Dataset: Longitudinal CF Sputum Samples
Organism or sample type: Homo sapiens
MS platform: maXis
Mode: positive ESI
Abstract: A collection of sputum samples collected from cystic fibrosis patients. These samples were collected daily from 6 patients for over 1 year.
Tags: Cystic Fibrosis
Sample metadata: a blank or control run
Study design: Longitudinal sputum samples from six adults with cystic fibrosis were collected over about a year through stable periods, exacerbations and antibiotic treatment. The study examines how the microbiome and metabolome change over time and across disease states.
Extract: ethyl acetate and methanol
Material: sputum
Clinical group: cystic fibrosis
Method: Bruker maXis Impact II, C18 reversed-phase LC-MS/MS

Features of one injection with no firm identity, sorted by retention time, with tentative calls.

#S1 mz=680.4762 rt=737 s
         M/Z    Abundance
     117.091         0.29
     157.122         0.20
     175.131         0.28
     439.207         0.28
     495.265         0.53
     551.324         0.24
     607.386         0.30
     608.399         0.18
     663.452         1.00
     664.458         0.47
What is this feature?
Mass differences fit NH3 to 663.452. [M+NH4]+ of C42H63O4P, probably Tris(2,4-di-tert-butylphenyl)phosphate, CC(C)(C)c1ccc(OP(=O)(Oc2ccc(C(C)(C)C)cc2C(C)(C)C)Oc2ccc(C(C)(C)C)cc2C(C)(C)C)c(C(C)(C)C)c1.
Candidates for C42H63O4P [M+NH4]+, with the chance of each: Tris(2,4-di-tert-butylphenyl)phosphate, CC(C)(C)c1ccc(OP(=O)(Oc2ccc(C(C)(C)C)cc2C(C)(C)C)Oc2ccc(C(C)(C)C)cc2C(C)(C)C)c(C(C)(C)C)c1, p=0.80; not listed, p=0.20

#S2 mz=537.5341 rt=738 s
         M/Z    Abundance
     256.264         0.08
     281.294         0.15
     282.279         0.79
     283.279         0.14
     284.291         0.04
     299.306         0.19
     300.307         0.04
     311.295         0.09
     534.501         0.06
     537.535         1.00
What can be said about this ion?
Tentatively N-[2-(hexadecanoylamino)ethyl]hexadecanamide, CCCCCCCCCCCCCCCC(=O)NCCNC(=O)CCCCCCCCCCCCCCC or a related isomer (C34H68N2O2, [M+H]+). Class: Fatty Acyls.
Candidates for C34H68N2O2 [M+H]+, with the chance of each: N-[2-(hexadecanoylamino)ethyl]hexadecanamide, CCCCCCCCCCCCCCCC(=O)NCCNC(=O)CCCCCCCCCCCCCCC, p=0.39; not listed, p=0.61

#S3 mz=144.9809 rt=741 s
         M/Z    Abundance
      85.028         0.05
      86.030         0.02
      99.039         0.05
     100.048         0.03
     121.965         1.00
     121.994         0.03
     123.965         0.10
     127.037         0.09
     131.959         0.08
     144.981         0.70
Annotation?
Likely inorganic or metal-containing ion.

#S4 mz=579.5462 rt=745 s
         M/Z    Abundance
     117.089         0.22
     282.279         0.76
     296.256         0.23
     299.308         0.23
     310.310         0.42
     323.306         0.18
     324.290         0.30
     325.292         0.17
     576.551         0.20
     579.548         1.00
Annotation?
Ranked ion formulas (unconfirmed): C36H71N2O3+, score 0.62. Top candidate: [M+H]+ of C36H70N2O3.

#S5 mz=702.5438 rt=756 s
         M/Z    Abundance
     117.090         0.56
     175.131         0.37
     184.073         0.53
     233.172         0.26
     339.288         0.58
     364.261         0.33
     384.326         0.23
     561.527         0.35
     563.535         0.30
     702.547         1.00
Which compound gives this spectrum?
Mass differences fit C2H8NO4P to 561.527. Ion formula probably C39H77NO7P+.

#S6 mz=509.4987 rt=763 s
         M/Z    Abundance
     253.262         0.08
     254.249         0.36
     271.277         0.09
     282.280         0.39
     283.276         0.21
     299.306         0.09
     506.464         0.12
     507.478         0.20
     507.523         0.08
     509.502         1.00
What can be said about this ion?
C32H65N2O2+; most likely C32H64N2O2 as [M+H]+. No structure assigned. A better scan would help confirm this.
Candidates for C32H64N2O2 [M+H]+, with the chance of each: N-[2-(tetradecanoylamino)ethyl]hexadecanamide, CCCCCCCCCCCCCCCC(=O)NCCNC(=O)CCCCCCCCCCCCC, p=0.41; not listed, p=0.59

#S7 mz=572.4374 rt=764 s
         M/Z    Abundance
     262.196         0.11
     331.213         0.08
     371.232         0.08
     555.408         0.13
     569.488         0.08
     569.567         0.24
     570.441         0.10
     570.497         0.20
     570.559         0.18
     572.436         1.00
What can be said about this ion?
Mass differences fit NH3 to 555.408.

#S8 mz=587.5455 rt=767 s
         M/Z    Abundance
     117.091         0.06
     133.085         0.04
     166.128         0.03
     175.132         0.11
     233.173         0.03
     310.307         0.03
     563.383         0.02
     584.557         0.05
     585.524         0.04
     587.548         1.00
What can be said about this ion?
Composition C36H72N2NaO2+; not identified further. This ion alone may not settle the call.

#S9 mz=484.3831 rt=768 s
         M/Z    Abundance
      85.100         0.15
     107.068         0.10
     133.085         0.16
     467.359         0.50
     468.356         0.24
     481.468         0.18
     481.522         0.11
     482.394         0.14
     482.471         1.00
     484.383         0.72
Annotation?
Mass differences fit NH3 to 467.359. Low-mass fragments fit 85.100 C6H13+.

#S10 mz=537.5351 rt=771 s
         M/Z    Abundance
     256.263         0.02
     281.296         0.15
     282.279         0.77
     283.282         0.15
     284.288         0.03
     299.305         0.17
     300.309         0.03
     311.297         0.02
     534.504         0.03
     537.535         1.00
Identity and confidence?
Tentatively N-[2-(hexadecanoylamino)ethyl]hexadecanamide, CCCCCCCCCCCCCCCC(=O)NCCNC(=O)CCCCCCCCCCCCCCC or a related isomer (C34H68N2O2, [M+H]+).
Candidates for C34H68N2O2 [M+H]+, with the chance of each: N-[2-(hexadecanoylamino)ethyl]hexadecanamide, CCCCCCCCCCCCCCCC(=O)NCCNC(=O)CCCCCCCCCCCCCCC, p=0.40; not listed, p=0.60

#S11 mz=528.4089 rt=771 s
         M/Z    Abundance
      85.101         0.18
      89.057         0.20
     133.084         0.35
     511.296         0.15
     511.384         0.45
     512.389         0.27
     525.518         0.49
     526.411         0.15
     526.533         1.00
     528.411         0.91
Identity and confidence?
Mass differences fit NH3 to 511.384. Ion formula probably C26H58NO9+.

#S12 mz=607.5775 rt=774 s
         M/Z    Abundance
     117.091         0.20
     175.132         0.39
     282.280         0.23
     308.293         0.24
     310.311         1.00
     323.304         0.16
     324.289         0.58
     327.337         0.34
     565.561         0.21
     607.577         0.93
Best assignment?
Ranked ion formulas (unconfirmed): C38H75N2O3+, score 0.50.

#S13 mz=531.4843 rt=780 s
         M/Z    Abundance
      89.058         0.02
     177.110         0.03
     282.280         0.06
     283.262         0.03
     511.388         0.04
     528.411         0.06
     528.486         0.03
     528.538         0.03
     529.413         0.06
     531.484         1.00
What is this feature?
Composition C32H64N2NaO2+; not identified further. This ion alone may not settle the call.

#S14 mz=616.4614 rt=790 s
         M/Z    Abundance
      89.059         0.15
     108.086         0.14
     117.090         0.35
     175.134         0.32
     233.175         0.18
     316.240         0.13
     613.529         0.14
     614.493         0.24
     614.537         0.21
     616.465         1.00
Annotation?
Low-mass fragments fit 89.059 C4H9O2+. Possible markers: 89.059 (polyethylene glycol unit).

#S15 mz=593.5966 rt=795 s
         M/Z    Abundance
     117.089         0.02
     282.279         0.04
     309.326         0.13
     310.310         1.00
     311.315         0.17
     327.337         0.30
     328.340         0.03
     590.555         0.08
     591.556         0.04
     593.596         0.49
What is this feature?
Tentatively CCCCCCCCCCCCCCCCCC(=O)NCCNC(=O)CCCCCCCCCCCCCCCCC or a related isomer (C38H76N2O2, [M+H]+). Class: Fatty Acyls.
Candidates for C38H76N2O2 [M+H]+, with the chance of each: CCCCCCCCCCCCCCCCCC(=O)NCCNC(=O)CCCCCCCCCCCCCCCCC, p=0.43; not listed, p=0.57

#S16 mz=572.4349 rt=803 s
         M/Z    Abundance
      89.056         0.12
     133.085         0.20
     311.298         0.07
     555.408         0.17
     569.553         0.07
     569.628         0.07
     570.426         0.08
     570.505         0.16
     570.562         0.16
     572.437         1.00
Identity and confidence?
Mass differences fit NH3 to 555.408. Ion formula probably C28H62NO10+.

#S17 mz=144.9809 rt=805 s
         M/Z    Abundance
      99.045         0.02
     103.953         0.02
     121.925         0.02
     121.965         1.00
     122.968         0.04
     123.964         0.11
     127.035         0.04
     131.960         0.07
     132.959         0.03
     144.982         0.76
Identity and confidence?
Likely inorganic or metal-containing ion.

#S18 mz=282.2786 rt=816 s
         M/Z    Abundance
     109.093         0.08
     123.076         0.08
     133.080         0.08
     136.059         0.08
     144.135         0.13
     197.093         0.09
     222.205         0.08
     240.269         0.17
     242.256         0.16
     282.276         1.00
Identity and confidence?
Mass differences fit C2H2O to 240.269. Ion formula probably C18H36NO+. May be an in-source fragment.

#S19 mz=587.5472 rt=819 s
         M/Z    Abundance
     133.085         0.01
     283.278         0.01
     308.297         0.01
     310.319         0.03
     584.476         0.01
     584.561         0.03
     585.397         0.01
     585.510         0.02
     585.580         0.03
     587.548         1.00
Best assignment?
Composition C36H72N2NaO2+; not identified further. This ion alone may not settle the call.

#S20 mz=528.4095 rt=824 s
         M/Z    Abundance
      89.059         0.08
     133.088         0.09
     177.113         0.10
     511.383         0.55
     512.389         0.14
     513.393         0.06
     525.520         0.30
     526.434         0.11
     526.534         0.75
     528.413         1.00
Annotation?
Mass differences fit NH3 to 511.383. Low-mass fragments fit 89.059 C4H9O2+.

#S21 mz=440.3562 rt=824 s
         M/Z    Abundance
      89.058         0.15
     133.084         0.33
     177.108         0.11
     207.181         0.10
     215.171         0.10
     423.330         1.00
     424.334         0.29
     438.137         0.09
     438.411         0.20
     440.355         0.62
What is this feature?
Mass differences fit NH3 to 423.330. Ion formula probably C22H50NO7+. This spectrum alone may not be enough to confirm it.
Candidates for C22H46O7 [M+NH4]+, with the chance of each: CCCCCCCCCCOCCOCCOCCOCCOCCOCCO, p=0.30; CC(C)CCCCCCCOCCOCCOCCOCCOCCOCCO, p=0.03; not listed, p=0.67

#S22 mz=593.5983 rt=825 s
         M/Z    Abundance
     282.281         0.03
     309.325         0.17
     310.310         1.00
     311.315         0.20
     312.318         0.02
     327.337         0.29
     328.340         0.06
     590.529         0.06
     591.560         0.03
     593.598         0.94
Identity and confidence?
Tentatively CCCCCCCCCCCCCCCCCC(=O)NCCNC(=O)CCCCCCCCCCCCCCCCC or a related isomer (C38H76N2O2, [M+H]+).
Candidates for C38H76N2O2 [M+H]+, with the chance of each: CCCCCCCCCCCCCCCCCC(=O)NCCNC(=O)CCCCCCCCCCCCCCCCC, p=0.44; not listed, p=0.56

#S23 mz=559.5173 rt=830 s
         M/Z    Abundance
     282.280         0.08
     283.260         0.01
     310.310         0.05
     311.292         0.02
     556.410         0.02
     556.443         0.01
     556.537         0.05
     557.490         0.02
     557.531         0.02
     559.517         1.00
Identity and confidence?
No confident match or formula.

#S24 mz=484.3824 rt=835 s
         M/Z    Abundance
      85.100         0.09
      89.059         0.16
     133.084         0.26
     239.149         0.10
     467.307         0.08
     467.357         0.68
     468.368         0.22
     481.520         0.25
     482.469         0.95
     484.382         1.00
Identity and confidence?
Mass differences fit NH3 to 467.357. Ion formula probably C24H54NO8+. This spectrum alone may not be enough to confirm it.

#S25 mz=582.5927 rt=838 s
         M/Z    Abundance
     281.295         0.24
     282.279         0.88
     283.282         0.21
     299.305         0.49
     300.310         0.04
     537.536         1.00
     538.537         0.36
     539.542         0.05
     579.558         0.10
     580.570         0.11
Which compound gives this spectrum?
Mass differences fit C2H7N to 537.536. C36H76N3O2+; most likely C36H72N2O2 as [M+NH4]+. No structure assigned.
Candidates for C36H72N2O2 [M+NH4]+, with the chance of each: N-[2-(hexadecanoylamino)ethyl]octadecanamide, CCCCCCCCCCCCCCCCCC(=O)NCCNC(=O)CCCCCCCCCCCCCCC, p=0.60; not listed, p=0.40

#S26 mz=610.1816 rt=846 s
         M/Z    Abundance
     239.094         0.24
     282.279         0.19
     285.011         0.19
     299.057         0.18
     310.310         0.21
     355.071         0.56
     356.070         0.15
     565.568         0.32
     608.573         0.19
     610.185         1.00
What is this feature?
Likely siloxane background ion. A better scan would help confirm this.

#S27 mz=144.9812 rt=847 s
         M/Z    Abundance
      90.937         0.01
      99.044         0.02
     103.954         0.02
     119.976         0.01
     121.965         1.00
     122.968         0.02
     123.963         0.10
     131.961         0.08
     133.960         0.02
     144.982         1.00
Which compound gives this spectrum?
Likely inorganic or metal-containing ion.

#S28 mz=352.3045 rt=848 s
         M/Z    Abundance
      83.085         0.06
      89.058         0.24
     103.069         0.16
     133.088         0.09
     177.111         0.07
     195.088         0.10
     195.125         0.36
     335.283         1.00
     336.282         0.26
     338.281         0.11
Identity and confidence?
Ion formula probably C18H42NO5+. This spectrum alone may not be enough to confirm it.

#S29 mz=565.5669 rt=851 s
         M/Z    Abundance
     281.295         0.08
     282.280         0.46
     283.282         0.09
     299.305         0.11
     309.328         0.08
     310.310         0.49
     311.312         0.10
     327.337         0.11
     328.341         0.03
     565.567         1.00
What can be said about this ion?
Tentatively N-[2-(hexadecanoylamino)ethyl]octadecanamide, CCCCCCCCCCCCCCCCCC(=O)NCCNC(=O)CCCCCCCCCCCCCCC or a related isomer (C36H72N2O2, [M+H]+). Class: Fatty Acyls.
Candidates for C36H72N2O2 [M+H]+, with the chance of each: N-[2-(hexadecanoylamino)ethyl]octadecanamide, CCCCCCCCCCCCCCCCCC(=O)NCCNC(=O)CCCCCCCCCCCCCCC, p=0.43; not listed, p=0.57

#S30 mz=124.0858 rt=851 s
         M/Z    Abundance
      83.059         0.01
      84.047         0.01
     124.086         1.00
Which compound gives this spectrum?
Ion formula probably C6H10N3+. May be an in-source fragment.

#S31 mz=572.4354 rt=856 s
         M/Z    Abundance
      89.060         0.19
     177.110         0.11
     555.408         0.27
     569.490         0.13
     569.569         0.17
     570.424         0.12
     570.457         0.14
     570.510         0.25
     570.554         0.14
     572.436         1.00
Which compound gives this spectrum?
Mass differences fit NH3 to 555.408. Ion formula probably C28H62NO10+. This spectrum alone may not be enough to confirm it.

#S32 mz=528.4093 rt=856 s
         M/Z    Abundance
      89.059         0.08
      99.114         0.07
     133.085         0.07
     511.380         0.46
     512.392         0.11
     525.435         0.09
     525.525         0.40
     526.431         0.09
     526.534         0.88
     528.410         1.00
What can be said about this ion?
Mass differences fit NH3 to 511.380. Low-mass fragments fit 89.059 C4H9O2+.

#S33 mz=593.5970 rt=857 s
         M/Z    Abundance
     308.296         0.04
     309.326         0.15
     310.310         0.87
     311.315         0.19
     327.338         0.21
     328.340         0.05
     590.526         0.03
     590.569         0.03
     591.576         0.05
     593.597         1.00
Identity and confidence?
Tentatively CCCCCCCCCCCCCCCCCC(=O)NCCNC(=O)CCCCCCCCCCCCCCCCC or a related isomer (C38H76N2O2, [M+H]+).
Candidates for C38H76N2O2 [M+H]+, with the chance of each: CCCCCCCCCCCCCCCCCC(=O)NCCNC(=O)CCCCCCCCCCCCCCCCC, p=0.43; not listed, p=0.57

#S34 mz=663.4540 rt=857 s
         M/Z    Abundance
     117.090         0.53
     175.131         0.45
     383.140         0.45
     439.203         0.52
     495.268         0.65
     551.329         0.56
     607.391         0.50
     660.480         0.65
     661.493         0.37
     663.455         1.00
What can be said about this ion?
Mass differences fit C4H8 to 607.391. Tentatively Tris(2,4-di-tert-butylphenyl)phosphate, CC(C)(C)c1ccc(OP(=O)(Oc2ccc(C(C)(C)C)cc2C(C)(C)C)Oc2ccc(C(C)(C)C)cc2C(C)(C)C)c(C(C)(C)C)c1 or a related isomer (C42H63O4P, [M+H]+).
